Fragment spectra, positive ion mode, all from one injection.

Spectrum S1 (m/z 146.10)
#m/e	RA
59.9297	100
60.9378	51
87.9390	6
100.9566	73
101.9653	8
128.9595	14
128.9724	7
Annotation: Likely inorganic or metal-containing ion. Estimated probability 0.80. tR 930 s.

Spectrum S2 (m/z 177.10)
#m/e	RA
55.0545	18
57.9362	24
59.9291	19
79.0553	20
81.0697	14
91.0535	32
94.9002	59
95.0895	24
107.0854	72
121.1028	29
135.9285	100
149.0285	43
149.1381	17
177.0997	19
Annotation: No formula scored well. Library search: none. tR 930 s.

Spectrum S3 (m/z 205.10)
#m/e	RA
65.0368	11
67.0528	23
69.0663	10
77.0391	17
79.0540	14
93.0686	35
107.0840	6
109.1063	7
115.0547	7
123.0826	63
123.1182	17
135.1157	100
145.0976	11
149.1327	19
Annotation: No formula scored well. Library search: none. tR 931 s.

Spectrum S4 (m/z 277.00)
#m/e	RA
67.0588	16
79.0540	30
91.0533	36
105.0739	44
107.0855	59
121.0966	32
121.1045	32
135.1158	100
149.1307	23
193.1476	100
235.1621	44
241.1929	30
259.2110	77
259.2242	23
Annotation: No formula scored well. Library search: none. tR 931 s.

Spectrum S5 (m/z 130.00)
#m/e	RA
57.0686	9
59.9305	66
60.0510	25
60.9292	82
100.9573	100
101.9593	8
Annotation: Likely inorganic or metal-containing ion. Estimated probability 0.80. tR 931 s.

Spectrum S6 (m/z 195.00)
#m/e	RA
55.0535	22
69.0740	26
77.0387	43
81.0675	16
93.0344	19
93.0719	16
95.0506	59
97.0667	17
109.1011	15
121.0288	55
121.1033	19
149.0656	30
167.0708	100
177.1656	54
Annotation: No formula scored well. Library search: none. tR 931 s.

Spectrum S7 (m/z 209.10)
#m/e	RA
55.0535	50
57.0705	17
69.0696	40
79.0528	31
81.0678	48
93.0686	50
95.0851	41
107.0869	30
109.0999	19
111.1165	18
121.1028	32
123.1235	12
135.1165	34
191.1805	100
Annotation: Likely inorganic or metal-containing ion. A better scan would help confirm this. Estimated probability 0.78. tR 931 s.

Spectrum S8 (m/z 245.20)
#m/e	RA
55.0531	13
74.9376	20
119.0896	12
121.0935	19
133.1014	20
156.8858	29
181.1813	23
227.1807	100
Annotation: Likely inorganic or metal-containing ion. A better scan would help confirm this. Estimated probability 0.78. tR 931 s.

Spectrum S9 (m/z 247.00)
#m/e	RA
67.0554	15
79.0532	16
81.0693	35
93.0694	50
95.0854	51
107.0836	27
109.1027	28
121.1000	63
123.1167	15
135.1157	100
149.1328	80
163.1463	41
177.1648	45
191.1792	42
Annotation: Likely inorganic or metal-containing ion. A better scan would help confirm this. Estimated probability 0.78. tR 931 s.

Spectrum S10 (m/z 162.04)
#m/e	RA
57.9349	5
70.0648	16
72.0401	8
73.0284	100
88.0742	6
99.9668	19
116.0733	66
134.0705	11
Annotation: No formula scored well. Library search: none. tR 932 s.

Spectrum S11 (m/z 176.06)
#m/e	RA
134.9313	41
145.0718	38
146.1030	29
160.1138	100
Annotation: Likely inorganic or metal-containing ion. A better scan would help confirm this. Estimated probability 0.78. tR 932 s.

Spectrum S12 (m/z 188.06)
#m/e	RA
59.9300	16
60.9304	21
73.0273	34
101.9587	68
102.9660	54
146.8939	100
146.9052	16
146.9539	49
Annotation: Likely inorganic or metal-containing ion. Estimated probability 0.80. tR 932 s.

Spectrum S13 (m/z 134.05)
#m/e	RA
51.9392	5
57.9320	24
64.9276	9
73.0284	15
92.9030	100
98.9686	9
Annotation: Likely inorganic or metal-containing ion. Estimated probability 0.80. tR 932 s.

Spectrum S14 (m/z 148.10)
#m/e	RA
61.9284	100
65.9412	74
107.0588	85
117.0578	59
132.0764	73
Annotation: Likely inorganic or metal-containing ion. A better scan would help confirm this. Estimated probability 0.78. tR 932 s.

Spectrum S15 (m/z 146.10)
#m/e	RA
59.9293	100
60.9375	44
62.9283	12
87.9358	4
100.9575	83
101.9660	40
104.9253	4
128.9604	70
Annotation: Likely inorganic or metal-containing ion. Estimated probability 0.80. tR 932 s.

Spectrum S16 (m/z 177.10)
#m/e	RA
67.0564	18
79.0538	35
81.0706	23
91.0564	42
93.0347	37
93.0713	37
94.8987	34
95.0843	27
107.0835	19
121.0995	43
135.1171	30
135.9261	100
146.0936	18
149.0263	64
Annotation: No formula scored well. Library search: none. tR 933 s.

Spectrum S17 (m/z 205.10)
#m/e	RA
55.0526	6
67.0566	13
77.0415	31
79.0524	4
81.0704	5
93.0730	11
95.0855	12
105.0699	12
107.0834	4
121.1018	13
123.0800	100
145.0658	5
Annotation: No formula scored well. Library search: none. tR 933 s.

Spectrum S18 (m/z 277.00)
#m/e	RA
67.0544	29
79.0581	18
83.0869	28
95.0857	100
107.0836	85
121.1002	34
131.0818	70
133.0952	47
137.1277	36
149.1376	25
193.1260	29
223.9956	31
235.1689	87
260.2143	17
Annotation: No formula scored well. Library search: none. tR 933 s.

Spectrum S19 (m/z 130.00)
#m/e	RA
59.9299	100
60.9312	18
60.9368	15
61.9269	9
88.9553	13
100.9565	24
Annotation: Likely inorganic or metal-containing ion. Estimated probability 0.80. tR 933 s.

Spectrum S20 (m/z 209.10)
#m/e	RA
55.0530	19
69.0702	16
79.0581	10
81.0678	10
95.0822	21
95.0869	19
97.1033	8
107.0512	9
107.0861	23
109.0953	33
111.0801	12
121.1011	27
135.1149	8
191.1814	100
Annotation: Likely inorganic or metal-containing ion. A better scan would help confirm this. Estimated probability 0.78. The spectrum may be mixed. tR 933 s.

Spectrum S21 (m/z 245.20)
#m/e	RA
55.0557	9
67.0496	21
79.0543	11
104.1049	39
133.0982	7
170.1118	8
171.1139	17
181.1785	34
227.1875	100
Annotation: Likely inorganic or metal-containing ion. A better scan would help confirm this. Estimated probability 0.78. tR 934 s.

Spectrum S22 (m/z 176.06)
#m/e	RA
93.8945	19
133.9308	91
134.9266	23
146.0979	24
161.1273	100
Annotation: Likely inorganic or metal-containing ion. A better scan would help confirm this. Estimated probability 0.78. tR 934 s.

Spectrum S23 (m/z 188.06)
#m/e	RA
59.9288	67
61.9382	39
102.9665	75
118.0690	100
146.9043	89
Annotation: Likely inorganic or metal-containing ion. A better scan would help confirm this. Estimated probability 0.78. tR 934 s.

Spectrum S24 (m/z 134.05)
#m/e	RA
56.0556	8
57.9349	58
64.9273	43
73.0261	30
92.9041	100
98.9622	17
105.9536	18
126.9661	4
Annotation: Likely inorganic or metal-containing ion. Estimated probability 0.80. tR 934 s.

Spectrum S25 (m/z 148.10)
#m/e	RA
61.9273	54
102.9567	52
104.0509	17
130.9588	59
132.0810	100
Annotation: Likely inorganic or metal-containing ion. A better scan would help confirm this. Estimated probability 0.78. tR 935 s.

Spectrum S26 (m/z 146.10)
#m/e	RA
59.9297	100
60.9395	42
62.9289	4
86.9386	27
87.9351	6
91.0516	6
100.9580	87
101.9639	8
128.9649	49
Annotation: Likely inorganic or metal-containing ion. Estimated probability 0.80. tR 935 s.

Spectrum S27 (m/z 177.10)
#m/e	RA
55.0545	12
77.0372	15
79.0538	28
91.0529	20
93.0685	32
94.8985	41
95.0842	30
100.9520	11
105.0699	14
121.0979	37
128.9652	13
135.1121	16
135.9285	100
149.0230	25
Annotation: No formula scored well. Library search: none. tR 935 s.

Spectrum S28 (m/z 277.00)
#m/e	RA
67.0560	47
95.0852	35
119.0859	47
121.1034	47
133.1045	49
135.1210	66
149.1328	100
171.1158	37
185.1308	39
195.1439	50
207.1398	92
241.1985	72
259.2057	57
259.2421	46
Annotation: No formula scored well. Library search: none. tR 935 s.

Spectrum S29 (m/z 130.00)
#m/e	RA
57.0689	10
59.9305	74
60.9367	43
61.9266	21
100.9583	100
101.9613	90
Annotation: Likely inorganic or metal-containing ion. Estimated probability 0.80. tR 936 s.

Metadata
Source: Mus musculus
Acquired on: ABI Sciex 5600 TripleTOF
Preparation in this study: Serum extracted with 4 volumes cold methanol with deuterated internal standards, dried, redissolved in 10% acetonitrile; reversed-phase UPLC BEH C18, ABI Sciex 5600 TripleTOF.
Sample: genotype: wild type; treatment: untreated control; material: serum; chromatography: Reversed phase; ACQUITY UPLC BEH C18 (100 x 2.1mm,1.7um)
Dataset: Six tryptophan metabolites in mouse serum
